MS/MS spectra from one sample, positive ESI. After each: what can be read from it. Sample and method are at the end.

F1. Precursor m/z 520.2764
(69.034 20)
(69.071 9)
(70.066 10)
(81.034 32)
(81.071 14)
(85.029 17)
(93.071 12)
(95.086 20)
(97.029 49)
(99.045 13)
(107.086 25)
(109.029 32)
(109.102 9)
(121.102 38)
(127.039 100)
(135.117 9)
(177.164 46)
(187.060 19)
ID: Low-mass fragments fit 135.117 C10H15+, 127.039 C6H7O3+, 121.102 C9H13+, 109.102 C8H13+, 109.029 C6H5O2+, 107.086 C8H11+, 99.045 C5H7O2+, 97.029 C5H5O2+, 95.086 C7H11+, 93.071 C7H9+, 85.029 C4H5O2+, 81.071 C6H9+, 81.034 C5H5O+. Formula candidates: C25H46NO6S2+ 0.10. Collision energy 27.5.

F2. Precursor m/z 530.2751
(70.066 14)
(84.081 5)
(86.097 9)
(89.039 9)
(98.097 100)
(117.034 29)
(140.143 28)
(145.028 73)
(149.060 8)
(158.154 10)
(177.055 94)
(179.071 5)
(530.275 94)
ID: Tentative composition C29H40NO8+. Estimated probability 0.83. Collision energy 27.5.
Peak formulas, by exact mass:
- m/z 70.066 C4H8N+
- m/z 84.081 C5H10N+
- m/z 86.097 C5H12N+
- m/z 89.039 C7H5+
- m/z 98.097 C6H12N+
- m/z 117.034 C8H5O+
- m/z 140.143 C9H18N+
- m/z 145.028 C9H5O2+
- m/z 149.060 C9H9O2+
- m/z 158.154 C9H20NO+
- m/z 177.055 C10H9O3+
- m/z 179.071 C10H11O3+
- m/z 530.275 C29H40NO8+ (precursor)

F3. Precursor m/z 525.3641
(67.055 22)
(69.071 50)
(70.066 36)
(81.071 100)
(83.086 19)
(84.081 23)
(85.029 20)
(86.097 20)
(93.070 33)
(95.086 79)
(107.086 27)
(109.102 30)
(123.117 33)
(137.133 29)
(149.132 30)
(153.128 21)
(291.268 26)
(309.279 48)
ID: Low-mass fragments fit 153.128 C10H17O+, 149.132 C11H17+, 137.133 C10H17+, 123.117 C9H15+, 109.102 C8H13+, 107.086 C8H11+, 95.086 C7H11+, 93.070 C7H9+, 86.097 C5H12N+, 85.029 C4H5O2+, 84.081 C5H10N+, 83.086 C6H11+, 81.071 C6H9+. Collision energy 27.5.

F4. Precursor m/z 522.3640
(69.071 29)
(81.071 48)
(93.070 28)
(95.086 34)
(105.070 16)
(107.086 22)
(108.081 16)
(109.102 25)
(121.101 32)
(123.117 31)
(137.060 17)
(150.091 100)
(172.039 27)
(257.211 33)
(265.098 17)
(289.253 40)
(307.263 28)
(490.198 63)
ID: Low-mass fragments fit 150.091 C9H12NO+, 123.117 C9H15+, 121.101 C9H13+, 109.102 C8H13+, 108.081 C7H10N+, 107.086 C8H11+, 105.070 C8H9+, 95.086 C7H11+, 93.070 C7H9+, 81.071 C6H9+. Collision energy 27.5.

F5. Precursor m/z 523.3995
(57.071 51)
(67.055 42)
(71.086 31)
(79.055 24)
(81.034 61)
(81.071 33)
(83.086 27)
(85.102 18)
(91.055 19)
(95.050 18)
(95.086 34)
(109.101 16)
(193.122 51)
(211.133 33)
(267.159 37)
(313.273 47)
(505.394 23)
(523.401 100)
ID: Likely formula C31H54O6 ([M+H]+, ion C31H55O6+). Estimated probability 0.82. Collision energy 27.5.
Peak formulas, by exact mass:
- m/z 57.071 C4H9+
- m/z 67.055 C5H7+
- m/z 71.086 C5H11+
- m/z 79.055 C6H7+
- m/z 81.034 C5H5O+
- m/z 81.071 C6H9+
- m/z 83.086 C6H11+
- m/z 85.102 C6H13+
- m/z 91.055 C7H7+
- m/z 95.050 C6H7O+
- m/z 95.086 C7H11+
- m/z 109.101 C8H13+
- m/z 193.122 C12H17O2+
- m/z 211.133 C12H19O3+
- m/z 523.401 C31H55O6+ (precursor)

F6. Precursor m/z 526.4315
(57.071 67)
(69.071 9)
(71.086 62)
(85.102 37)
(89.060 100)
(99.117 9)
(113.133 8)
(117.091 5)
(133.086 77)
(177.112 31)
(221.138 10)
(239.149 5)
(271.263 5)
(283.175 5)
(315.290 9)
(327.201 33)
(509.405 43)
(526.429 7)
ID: Tentatively CCCCCCCCCCCCCOCCOCCOCCOCCOCCOCCOCCO or a related isomer (C27H56O8, [M+NH4]+). Estimated probability 0.67. Collision energy 27.5.
Peak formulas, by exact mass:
- m/z 57.071 C4H9+
- m/z 69.071 C5H9+
- m/z 71.086 C5H11+
- m/z 85.102 C6H13+
- m/z 99.117 C7H15+
- m/z 113.133 C8H17+
- m/z 117.091 C6H13O2+
- m/z 239.149 C10H23O6+
- m/z 271.263 C17H35O2+
- m/z 509.405 C27H57O8+ (NH3 lost)
- m/z 526.429 C27H60NO8+ (precursor)
Structure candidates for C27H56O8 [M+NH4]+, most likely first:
- CCCCCCCCCCCCCOCCOCCOCCOCCOCCOCCOCCO, p=67%
- CC(C)CCCCCCCCCCOCCOCCOCCOCCOCCOCCOCCO, p=4%
- other, p=29%

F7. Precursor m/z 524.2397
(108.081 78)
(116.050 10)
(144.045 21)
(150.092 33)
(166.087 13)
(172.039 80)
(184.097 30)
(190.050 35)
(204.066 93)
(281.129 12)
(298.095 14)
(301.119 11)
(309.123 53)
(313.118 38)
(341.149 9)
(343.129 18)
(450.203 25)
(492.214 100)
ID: Precursor loses CH4O to 492.214. Low-mass fragments fit 150.092 C9H12NO+, 116.050 C8H6N+, 108.081 C7H10N+. Collision energy 27.5.

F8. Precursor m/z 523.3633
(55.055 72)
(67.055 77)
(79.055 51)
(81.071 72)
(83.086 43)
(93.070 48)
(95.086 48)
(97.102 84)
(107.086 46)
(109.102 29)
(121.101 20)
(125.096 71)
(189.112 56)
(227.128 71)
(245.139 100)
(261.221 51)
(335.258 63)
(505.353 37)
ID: Tentative composition C30H51O7+. Collision energy 27.5.
Peak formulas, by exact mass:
- m/z 55.055 C4H7+
- m/z 67.055 C5H7+
- m/z 79.055 C6H7+
- m/z 81.071 C6H9+
- m/z 83.086 C6H11+
- m/z 93.070 C7H9+
- m/z 95.086 C7H11+
- m/z 97.102 C7H13+
- m/z 107.086 C8H11+
- m/z 109.102 C8H13+
- m/z 121.101 C9H13+
- m/z 125.096 C8H13O+
- m/z 189.112 C9H17O4+
- m/z 227.128 C12H19O4+
- m/z 245.139 C12H21O5+
- m/z 261.221 C18H29O+
- m/z 335.258 C21H35O3+
- m/z 505.353 C30H49O6+ (H2O lost)

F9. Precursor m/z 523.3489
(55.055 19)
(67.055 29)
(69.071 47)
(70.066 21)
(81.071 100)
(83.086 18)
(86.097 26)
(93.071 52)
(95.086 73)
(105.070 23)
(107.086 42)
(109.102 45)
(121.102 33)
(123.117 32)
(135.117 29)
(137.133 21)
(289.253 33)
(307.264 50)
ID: Low-mass fragments fit 137.133 C10H17+, 135.117 C10H15+, 123.117 C9H15+, 121.102 C9H13+, 109.102 C8H13+, 107.086 C8H11+, 105.070 C8H9+, 95.086 C7H11+, 93.071 C7H9+, 86.097 C5H12N+. Collision energy 27.5.

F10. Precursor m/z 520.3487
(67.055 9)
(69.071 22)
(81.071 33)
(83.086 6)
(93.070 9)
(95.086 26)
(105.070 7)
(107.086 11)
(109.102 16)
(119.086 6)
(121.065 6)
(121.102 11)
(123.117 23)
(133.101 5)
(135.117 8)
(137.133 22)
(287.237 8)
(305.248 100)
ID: Likely formula C26H46O9 ([M+NH4]+, ion C26H50NO9+). Estimated probability 0.76. Collision energy 27.5.
Peak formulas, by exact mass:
- m/z 67.055 C5H7+
- m/z 69.071 C5H9+
- m/z 81.071 C6H9+
- m/z 83.086 C6H11+
- m/z 93.070 C7H9+
- m/z 95.086 C7H11+
- m/z 105.070 C8H9+
- m/z 107.086 C8H11+
- m/z 109.102 C8H13+
- m/z 119.086 C9H11+
- m/z 121.065 C8H9O+
- m/z 121.102 C9H13+
- m/z 123.117 C9H15+
- m/z 133.101 C10H13+
- m/z 135.117 C10H15+
- m/z 137.133 C10H17+

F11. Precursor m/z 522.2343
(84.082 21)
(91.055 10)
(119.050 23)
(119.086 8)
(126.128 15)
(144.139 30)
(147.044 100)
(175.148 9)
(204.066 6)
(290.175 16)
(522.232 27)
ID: Tentative composition C26H36NO10+. Estimated probability 0.61. Collision energy 27.5.
Peak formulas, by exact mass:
- m/z 84.082 C5H10N+
- m/z 91.055 C7H7+
- m/z 119.050 C8H7O+
- m/z 119.086 C9H11+
- m/z 126.128 C8H16N+
- m/z 144.139 C8H18NO+
- m/z 147.044 C9H7O2+
- m/z 175.148 C13H19+
- m/z 204.066 C11H10NO3+
- m/z 290.175 C17H24NO3+
- m/z 522.232 C26H36NO10+ (precursor)

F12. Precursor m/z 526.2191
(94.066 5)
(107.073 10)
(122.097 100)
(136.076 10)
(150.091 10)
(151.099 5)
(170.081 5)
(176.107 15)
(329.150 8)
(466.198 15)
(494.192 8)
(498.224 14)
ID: Low-mass fragments fit 150.091 C9H12NO+, 136.076 C8H10NO+, 122.097 C8H12N+. Formula candidates: C27H32N3O8+ 0.10. Collision energy 27.5.

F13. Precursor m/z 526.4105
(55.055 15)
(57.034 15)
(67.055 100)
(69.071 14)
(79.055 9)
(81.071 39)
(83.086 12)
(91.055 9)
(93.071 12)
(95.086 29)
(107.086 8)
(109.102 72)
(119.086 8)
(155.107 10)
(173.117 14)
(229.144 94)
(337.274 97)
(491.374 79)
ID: Likely formula C30H52O6 ([M+NH4]+, ion C30H56NO6+). Estimated probability 0.98. Collision energy 27.5.
Peak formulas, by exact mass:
- m/z 55.055 C4H7+
- m/z 57.034 C3H5O+
- m/z 67.055 C5H7+
- m/z 69.071 C5H9+
- m/z 79.055 C6H7+
- m/z 81.071 C6H9+
- m/z 83.086 C6H11+
- m/z 91.055 C7H7+
- m/z 93.071 C7H9+
- m/z 95.086 C7H11+
- m/z 107.086 C8H11+
- m/z 109.102 C8H13+
- m/z 119.086 C9H11+
- m/z 155.107 C9H15O2+
- m/z 173.117 C9H17O3+
- m/z 229.144 C12H21O4+
- m/z 337.274 C21H37O3+
- m/z 491.374 C30H51O5+ (H2O + NH3 lost)

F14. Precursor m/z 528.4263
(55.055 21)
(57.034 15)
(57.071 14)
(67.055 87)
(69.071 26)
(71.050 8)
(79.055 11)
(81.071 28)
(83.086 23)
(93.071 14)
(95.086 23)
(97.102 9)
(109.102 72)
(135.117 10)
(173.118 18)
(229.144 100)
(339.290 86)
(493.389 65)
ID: Tentative composition C30H58NO6+. Collision energy 27.5.
Peak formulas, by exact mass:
- m/z 55.055 C4H7+
- m/z 57.034 C3H5O+
- m/z 57.071 C4H9+
- m/z 67.055 C5H7+
- m/z 69.071 C5H9+
- m/z 71.050 C4H7O+
- m/z 79.055 C6H7+
- m/z 81.071 C6H9+
- m/z 83.086 C6H11+
- m/z 93.071 C7H9+
- m/z 95.086 C7H11+
- m/z 97.102 C7H13+
- m/z 109.102 C8H13+
- m/z 135.117 C10H15+
- m/z 173.118 C9H17O3+
- m/z 229.144 C12H21O4+
- m/z 339.290 C21H39O3+
- m/z 493.389 C30H53O5+ (H2O + NH3 lost)

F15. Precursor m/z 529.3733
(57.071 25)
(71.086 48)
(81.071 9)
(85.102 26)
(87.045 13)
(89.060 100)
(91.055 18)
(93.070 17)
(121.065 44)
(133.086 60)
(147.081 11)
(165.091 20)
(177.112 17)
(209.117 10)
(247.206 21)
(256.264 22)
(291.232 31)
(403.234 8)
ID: Tentatively CCCCCCCCCc1ccc(OCCOCCOCCOCCOCCOCCOCCO)cc1 or a related isomer (C29H52O8, [M+H]+). Estimated probability 0.52. Collision energy 27.5.
Peak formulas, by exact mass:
- m/z 57.071 C4H9+
- m/z 71.086 C5H11+
- m/z 81.071 C6H9+
- m/z 85.102 C6H13+
- m/z 87.045 C4H7O2+
- m/z 91.055 C7H7+
- m/z 93.070 C7H9+
- m/z 121.065 C8H9O+
- m/z 147.081 C10H11O+
- m/z 165.091 C10H13O2+
- m/z 209.117 C12H17O3+
- m/z 247.206 C17H27O+
- m/z 291.232 C19H31O2+
- m/z 403.234 C20H35O8+
Structure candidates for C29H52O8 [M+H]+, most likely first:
- CCCCCCCCCc1ccc(OCCOCCOCCOCCOCCOCCOCCO)cc1, p=43%
- CCCCCCC(C)(C)c1ccc(OCCOCCOCCOCCOCCOCCOCCO)cc1, p=5%
- CCCCCCCCCc1ccccc1OCCOCCOCCOCCOCCOCCOCCO, p=3%
- other, p=49%

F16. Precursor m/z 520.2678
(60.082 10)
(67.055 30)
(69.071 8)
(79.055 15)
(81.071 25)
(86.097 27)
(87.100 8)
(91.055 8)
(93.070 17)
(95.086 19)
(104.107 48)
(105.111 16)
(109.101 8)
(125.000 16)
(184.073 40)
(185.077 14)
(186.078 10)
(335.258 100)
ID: Low-mass fragments fit 109.101 C8H13+, 104.107 C5H14NO+, 95.086 C7H11+, 93.070 C7H9+, 91.055 C7H7+, 86.097 C5H12N+, 81.071 C6H9+, 79.055 C6H7+. Collision energy 27.5.

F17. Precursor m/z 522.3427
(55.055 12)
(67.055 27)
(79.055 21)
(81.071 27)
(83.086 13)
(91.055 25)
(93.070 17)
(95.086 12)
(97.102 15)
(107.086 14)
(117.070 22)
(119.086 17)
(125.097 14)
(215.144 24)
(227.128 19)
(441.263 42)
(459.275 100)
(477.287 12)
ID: Tentative composition C29H48NO7+. Estimated probability 0.83. Collision energy 27.5.
Peak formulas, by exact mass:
- m/z 55.055 C4H7+
- m/z 67.055 C5H7+
- m/z 79.055 C6H7+
- m/z 81.071 C6H9+
- m/z 83.086 C6H11+
- m/z 91.055 C7H7+
- m/z 93.070 C7H9+
- m/z 95.086 C7H11+
- m/z 97.102 C7H13+
- m/z 107.086 C8H11+
- m/z 117.070 C9H9+
- m/z 119.086 C9H11+
- m/z 125.097 C8H13O+
- m/z 215.144 C15H19O+
- m/z 227.128 C12H19O4+
- m/z 459.275 C27H39O6+ (C2H9NO lost)
- m/z 477.287 C27H41O7+ (C2H7N lost)

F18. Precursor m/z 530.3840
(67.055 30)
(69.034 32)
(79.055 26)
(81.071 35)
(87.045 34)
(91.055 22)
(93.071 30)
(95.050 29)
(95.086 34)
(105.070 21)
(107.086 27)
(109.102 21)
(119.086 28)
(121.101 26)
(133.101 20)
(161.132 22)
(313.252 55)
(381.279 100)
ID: Low-mass fragments fit 161.132 C12H17+, 133.101 C10H13+, 121.101 C9H13+, 119.086 C9H11+, 109.102 C8H13+, 107.086 C8H11+, 105.070 C8H9+, 95.086 C7H11+, 95.050 C6H7O+, 93.071 C7H9+, 91.055 C7H7+, 87.045 C4H7O2+, 81.071 C6H9+, 79.055 C6H7+. Collision energy 27.5.

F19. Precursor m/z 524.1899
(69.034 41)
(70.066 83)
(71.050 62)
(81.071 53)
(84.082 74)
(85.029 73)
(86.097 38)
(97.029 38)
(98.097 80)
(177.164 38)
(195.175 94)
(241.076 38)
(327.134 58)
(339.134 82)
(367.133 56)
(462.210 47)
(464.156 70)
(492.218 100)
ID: Low-mass fragments fit 98.097 C6H12N+, 97.029 C5H5O2+, 86.097 C5H12N+, 85.029 C4H5O2+, 81.071 C6H9+, 71.050 C4H7O+. Collision energy 27.5.

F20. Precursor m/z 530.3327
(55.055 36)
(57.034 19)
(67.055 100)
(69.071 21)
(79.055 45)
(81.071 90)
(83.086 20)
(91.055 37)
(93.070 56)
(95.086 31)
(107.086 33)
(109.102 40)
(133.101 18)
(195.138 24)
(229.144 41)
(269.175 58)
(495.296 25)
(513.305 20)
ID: Likely formula C27H44O9 ([M+NH4]+, ion C27H48NO9+). Estimated probability 0.81. Collision energy 27.5.
Peak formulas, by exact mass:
- m/z 55.055 C4H7+
- m/z 57.034 C3H5O+
- m/z 67.055 C5H7+
- m/z 69.071 C5H9+
- m/z 79.055 C6H7+
- m/z 81.071 C6H9+
- m/z 83.086 C6H11+
- m/z 91.055 C7H7+
- m/z 93.070 C7H9+
- m/z 95.086 C7H11+
- m/z 107.086 C8H11+
- m/z 109.102 C8H13+
- m/z 133.101 C10H13+
- m/z 195.138 C12H19O2+
- m/z 229.144 C12H21O4+
- m/z 269.175 C15H25O4+
- m/z 495.296 C27H43O8+ (H2O + NH3 lost)

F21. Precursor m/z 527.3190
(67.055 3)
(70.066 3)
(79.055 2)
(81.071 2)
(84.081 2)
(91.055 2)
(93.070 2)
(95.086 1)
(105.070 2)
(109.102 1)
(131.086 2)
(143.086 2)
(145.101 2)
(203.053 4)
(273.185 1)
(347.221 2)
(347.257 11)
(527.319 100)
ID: Precursor loses C6H12O6 to 347.257. Low-mass fragments fit 145.101 C11H13+, 143.086 C11H11+, 131.086 C10H11+, 109.102 C8H13+, 105.070 C8H9+, 95.086 C7H11+, 93.070 C7H9+, 91.055 C7H7+, 84.081 C5H10N+, 81.071 C6H9+, 79.055 C6H7+. Collision energy 27.5.

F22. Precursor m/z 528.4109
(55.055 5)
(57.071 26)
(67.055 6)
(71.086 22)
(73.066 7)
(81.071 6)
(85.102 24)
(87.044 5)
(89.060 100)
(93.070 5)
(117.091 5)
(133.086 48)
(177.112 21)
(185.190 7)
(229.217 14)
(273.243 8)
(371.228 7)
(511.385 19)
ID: Tentatively CCCCCCCCCCOCCOCCOCCOCCOCCOCCOCCOCCO or a related isomer (C26H54O9, [M+NH4]+). Estimated probability 0.70. Collision energy 27.5.
Peak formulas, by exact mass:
- m/z 55.055 C4H7+
- m/z 57.071 C4H9+
- m/z 67.055 C5H7+
- m/z 71.086 C5H11+
- m/z 73.066 C4H9O+
- m/z 81.071 C6H9+
- m/z 85.102 C6H13+
- m/z 87.044 C4H7O2+
- m/z 89.060 C4H9O2+
- m/z 93.070 C7H9+
- m/z 117.091 C6H13O2+
- m/z 133.086 C6H13O3+
- m/z 177.112 C8H17O4+
- m/z 185.190 C12H25O+
- m/z 229.217 C14H29O2+
- m/z 273.243 C16H33O3+
- m/z 371.228 C16H35O9+
- m/z 511.385 C26H55O9+ (NH3 lost)
Structure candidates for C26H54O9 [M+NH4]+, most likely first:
- CCCCCCCCCCOCCOCCOCCOCCOCCOCCOCCOCCO, p=70%
- other, p=30%

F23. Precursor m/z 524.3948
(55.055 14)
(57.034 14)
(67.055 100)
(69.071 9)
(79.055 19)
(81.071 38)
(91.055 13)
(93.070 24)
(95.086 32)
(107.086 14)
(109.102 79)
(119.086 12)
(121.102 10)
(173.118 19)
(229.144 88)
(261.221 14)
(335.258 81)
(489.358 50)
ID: Tentative composition C30H54NO6+. Collision energy 27.5.
Peak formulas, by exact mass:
- m/z 55.055 C4H7+
- m/z 57.034 C3H5O+
- m/z 67.055 C5H7+
- m/z 69.071 C5H9+
- m/z 79.055 C6H7+
- m/z 81.071 C6H9+
- m/z 91.055 C7H7+
- m/z 93.070 C7H9+
- m/z 95.086 C7H11+
- m/z 107.086 C8H11+
- m/z 109.102 C8H13+
- m/z 119.086 C9H11+
- m/z 121.102 C9H13+
- m/z 173.118 C9H17O3+
- m/z 229.144 C12H21O4+
- m/z 335.258 C21H35O3+
- m/z 489.358 C30H49O5+ (H2O + NH3 lost)

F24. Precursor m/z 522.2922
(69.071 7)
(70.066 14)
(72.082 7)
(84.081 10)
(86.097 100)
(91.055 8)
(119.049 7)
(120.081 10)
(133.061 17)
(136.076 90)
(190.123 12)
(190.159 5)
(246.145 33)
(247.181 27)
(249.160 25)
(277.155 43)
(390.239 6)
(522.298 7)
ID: Likely formula C25H39N5O7 ([M+H]+, ion C25H40N5O7+). Estimated probability 0.81. Collision energy 27.5.
Peak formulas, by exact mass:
- m/z 69.071 C5H9+
- m/z 70.066 C4H8N+
- m/z 72.082 C4H10N+
- m/z 84.081 C5H10N+
- m/z 86.097 C5H12N+
- m/z 91.055 C7H7+
- m/z 119.049 C8H7O+
- m/z 120.081 C8H10N+
- m/z 133.061 C4H9N2O3+
- m/z 136.076 C8H10NO+
- m/z 190.123 C12H16NO+
- m/z 190.159 C13H20N+
- m/z 246.145 C10H20N3O4+
- m/z 247.181 C15H23N2O+
- m/z 249.160 C14H21N2O2+
- m/z 277.155 C15H21N2O3+
- m/z 390.239 C21H32N3O4+
- m/z 522.298 C25H40N5O7+ (precursor)

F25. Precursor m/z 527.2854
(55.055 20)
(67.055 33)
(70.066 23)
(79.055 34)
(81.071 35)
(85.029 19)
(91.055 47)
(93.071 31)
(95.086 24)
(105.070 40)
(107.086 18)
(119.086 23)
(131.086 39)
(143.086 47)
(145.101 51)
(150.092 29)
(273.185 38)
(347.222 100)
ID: Low-mass fragments fit 150.092 C9H12NO+, 145.101 C11H13+, 143.086 C11H11+, 131.086 C10H11+, 119.086 C9H11+, 107.086 C8H11+, 105.070 C8H9+, 95.086 C7H11+, 93.071 C7H9+, 91.055 C7H7+, 85.029 C4H5O2+, 81.071 C6H9+, 79.055 C6H7+. Collision energy 27.5.

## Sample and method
Study organism: Sedum alfredii
Acquired on: Q Exactive
Dataset: Reference metabolome of Sedum alfredii, several tissues, redundant spectra removed
